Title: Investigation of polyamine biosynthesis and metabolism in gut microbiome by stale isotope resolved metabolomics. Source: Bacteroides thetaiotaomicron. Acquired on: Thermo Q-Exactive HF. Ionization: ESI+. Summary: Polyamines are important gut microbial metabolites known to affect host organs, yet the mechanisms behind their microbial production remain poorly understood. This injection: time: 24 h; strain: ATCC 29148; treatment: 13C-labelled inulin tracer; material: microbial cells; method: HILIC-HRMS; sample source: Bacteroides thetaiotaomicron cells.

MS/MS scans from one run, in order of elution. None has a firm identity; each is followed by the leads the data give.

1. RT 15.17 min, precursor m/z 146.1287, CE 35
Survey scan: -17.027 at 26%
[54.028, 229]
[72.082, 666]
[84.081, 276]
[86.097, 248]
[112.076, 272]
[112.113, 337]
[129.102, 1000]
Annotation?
Ion C6H16N3O+, likely [M+H]+ of C6H15N3O; structure open.
Ranked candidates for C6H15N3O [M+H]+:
2-amino-N-(4-aminobutyl)acetamide, NCCCCNC(=O)CN: 34%
2-(4-aminobutylamino)acetamide, NCCCCNCC(N)=O: 10%
Lysinamide, NCCCCC(N)C(N)=O: 9%
5-aminopentylurea, NCCCCCNC(N)=O (in silico): 7%
something else: 40%
Assigned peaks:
m/z 129.102 C6H13N2O+ (NH3 lost)
m/z 86.097 C5H12N+ (CH4N2O lost)
m/z 84.081 C5H10N+ (CH6N2O lost)
m/z 72.082 C4H10N+ (C2H6N2O lost)

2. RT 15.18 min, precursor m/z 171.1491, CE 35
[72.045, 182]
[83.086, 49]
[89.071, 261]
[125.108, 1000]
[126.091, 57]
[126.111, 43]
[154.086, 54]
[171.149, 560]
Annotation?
Ion C9H19N2O+, likely [M+H]+ of C9H18N2O; structure open. The spectrum may be mixed.
Assigned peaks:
m/z 171.149 precursor
m/z 126.091 C7H12NO+ (C2H7N lost)
m/z 125.108 C7H13N2+ (C2H6O lost)
m/z 89.071 C3H9N2O+ (C6H10 lost)
m/z 83.086 C6H11+ (C3H8N2O lost)
m/z 72.045 C3H6NO+ (C6H13N lost)

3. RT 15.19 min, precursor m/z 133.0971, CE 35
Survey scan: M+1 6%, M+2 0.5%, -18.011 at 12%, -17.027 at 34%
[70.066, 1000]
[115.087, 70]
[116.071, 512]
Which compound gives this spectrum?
Likely Ornithine, NCCCC(N)C(=O)O (C5H12N2O2, [M+H]+).
Ranked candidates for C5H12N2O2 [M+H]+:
Ornithine, NCCCC(N)C(=O)O: 83%
something else: 17%
Assigned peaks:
m/z 116.071 C5H10NO2+ (NH3 lost)
m/z 115.087 C5H11N2O+ (H2O lost)
m/z 70.066 C4H8N+ (CH5NO2 lost)

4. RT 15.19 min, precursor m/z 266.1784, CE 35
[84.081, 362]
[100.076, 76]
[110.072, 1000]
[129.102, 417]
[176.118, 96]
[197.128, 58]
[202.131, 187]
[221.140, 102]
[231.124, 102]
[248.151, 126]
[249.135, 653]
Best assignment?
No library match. No confident formula. The spectrum may be mixed.

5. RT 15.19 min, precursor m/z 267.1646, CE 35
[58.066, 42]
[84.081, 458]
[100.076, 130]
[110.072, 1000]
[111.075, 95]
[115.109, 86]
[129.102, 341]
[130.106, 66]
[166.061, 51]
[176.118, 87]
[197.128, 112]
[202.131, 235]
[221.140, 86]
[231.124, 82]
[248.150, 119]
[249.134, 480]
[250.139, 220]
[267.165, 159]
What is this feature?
Best ion formula, uncertain: C12H20N5O2+. Likely class: Carboxylic acids and derivatives. The selected precursor is its M+1 isotope peak. The spectrum may be mixed.

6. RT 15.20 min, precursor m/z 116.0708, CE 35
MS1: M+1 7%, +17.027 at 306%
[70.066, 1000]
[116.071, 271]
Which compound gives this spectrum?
Likely Proline, O=C(O)C1CCCN1 or a close isomer (C5H9NO2, [M+H]+).
Ranked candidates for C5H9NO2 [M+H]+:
Proline, O=C(O)C1CCCN1: 23%
something else: 77%
Assigned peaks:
m/z 116.071 precursor
m/z 70.066 C4H8N+ (CH2O2 lost)

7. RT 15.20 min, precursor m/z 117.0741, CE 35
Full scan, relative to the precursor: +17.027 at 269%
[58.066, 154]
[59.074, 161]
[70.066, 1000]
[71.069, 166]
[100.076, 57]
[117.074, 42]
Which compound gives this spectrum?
Likely Proline, O=C(O)C1CCCN1 (C5H9NO2, [M+H]+). Likely class: Carboxylic acids and derivatives. The selected precursor is its M+1 isotope peak.

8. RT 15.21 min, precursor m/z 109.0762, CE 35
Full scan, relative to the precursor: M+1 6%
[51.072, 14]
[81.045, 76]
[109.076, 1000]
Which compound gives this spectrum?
Composition C6H9N2+; not identified further. This scan alone may not settle the call.
Ranked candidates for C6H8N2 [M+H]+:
2-Ethylpyrazine, CCc1cnccn1: 42%
2-(isocyanomethyl)butanenitrile, [C-]#[N+]CC(C#N)CC: 3%
6-ethyl-2,5-diazabicyclo[2.1.1]hexa-1,3-diene, CCC1c2cnc1[nH]2: 3%
something else: 52%
Assigned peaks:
m/z 109.076 precursor
m/z 81.045 C4H5N2+ (C2H4 lost)
